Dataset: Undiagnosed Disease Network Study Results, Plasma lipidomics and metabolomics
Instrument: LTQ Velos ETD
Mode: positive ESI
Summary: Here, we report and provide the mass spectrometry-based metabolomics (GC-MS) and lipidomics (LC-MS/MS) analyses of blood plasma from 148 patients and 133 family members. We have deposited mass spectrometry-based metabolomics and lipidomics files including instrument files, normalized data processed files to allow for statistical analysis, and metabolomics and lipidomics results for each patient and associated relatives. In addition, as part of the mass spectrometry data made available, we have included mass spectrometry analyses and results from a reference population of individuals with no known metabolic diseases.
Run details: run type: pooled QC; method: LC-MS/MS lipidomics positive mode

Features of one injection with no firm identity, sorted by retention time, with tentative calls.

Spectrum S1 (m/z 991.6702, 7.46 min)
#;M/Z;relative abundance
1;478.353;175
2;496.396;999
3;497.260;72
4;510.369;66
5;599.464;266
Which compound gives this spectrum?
The ion is C48H101N2O14P2+. A better scan would help confirm this.
Peaks:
  478.353 = C28H48NO5+
  510.369 = C29H53NO4P+

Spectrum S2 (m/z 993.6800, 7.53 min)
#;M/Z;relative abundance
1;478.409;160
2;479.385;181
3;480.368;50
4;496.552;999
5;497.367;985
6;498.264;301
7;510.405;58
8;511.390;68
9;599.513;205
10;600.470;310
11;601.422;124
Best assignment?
Ion formula probably C48H101N2O14P2+. What was isolated is the M+2 isotope of that ion.

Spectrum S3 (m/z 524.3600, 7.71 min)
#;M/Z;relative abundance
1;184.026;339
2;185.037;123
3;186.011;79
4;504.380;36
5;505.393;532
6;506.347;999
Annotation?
Ion formula probably C26H53NO7P+. What was isolated is the M+2 isotope of that ion.

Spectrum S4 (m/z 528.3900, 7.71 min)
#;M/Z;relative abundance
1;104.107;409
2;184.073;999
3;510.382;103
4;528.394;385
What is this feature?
Losses from the precursor: H2O to 510.382. Small ions: 104.107 C5H14NO+. Commonly read as 104.107 (choline), though other structures fit. No formula scored well. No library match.

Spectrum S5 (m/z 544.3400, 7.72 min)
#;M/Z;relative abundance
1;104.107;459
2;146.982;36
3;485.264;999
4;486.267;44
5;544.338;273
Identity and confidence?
Likely the lipid LPC 20:4 (C28H50NO7P, [M+H]+).
Peaks:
  104.107 = C5H14NO+
  485.264 = C25H42O7P+
  544.338 = C28H51NO7P+ (precursor)

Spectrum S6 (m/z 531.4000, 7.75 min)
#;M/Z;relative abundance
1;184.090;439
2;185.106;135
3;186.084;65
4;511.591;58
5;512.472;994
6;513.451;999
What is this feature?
Ion formula probably C33H55O5+. A better scan would help confirm this. Much of the strong signal is not assigned to this ion.

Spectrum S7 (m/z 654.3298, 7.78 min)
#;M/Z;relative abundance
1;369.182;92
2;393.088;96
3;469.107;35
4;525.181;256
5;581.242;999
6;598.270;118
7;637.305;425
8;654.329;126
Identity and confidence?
Ion formula probably C33H54NO8P2+.
Chance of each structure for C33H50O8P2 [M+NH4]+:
  CC(C)(C)c1ccc(OP2(=O)OCC3(CO2)COP(=O)(Oc2ccc(C(C)(C)C)cc2C(C)(C)C)OC3)c(C(C)(C)C)c1: 0.33
  none of these: 0.67
Peaks:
  369.182 = C19H30O5P+
  525.181 = C25H35O8P2+
  581.242 = C29H43O8P2+
  598.270 = C29H46NO8P2+
  637.305 = C33H51O8P2+
  654.329 = C33H54NO8P2+ (precursor)

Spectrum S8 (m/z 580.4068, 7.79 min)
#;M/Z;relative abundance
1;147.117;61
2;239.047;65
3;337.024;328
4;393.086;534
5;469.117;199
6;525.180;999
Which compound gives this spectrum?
Ion formula probably C28H59N3O7P+. A better scan would help confirm this. Much of the strong signal is not assigned to this ion.
